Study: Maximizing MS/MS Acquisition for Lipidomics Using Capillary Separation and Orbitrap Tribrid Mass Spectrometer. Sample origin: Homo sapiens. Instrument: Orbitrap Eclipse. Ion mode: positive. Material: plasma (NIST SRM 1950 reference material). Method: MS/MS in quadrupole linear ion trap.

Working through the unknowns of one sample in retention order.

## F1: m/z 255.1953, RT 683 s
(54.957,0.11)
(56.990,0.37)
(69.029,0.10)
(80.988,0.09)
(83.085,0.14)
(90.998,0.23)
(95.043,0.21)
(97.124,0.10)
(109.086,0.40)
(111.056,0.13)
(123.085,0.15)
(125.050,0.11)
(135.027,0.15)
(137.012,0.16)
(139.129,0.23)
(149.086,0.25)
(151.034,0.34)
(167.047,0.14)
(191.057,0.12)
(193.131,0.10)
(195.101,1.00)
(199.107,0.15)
Formula: undetermined. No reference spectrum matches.

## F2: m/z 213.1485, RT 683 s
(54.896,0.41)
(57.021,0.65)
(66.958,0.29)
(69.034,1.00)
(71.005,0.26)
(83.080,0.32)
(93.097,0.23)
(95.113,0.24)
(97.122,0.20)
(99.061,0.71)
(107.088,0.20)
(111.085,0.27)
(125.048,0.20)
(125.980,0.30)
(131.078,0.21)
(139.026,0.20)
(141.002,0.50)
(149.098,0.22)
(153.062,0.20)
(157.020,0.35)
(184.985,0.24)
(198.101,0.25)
Best ion formula, uncertain: C12H21O3+.

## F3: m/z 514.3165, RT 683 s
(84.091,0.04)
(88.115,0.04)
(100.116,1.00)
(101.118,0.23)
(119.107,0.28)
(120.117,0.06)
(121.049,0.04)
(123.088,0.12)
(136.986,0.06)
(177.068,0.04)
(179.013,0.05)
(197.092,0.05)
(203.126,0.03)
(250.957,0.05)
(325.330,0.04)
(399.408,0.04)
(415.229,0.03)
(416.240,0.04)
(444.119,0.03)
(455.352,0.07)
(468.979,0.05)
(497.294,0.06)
Best ion formula, uncertain: C30H44NO6+. This scan alone may not settle the call. Some main peaks are unassigned, so the spectrum may be mixed.
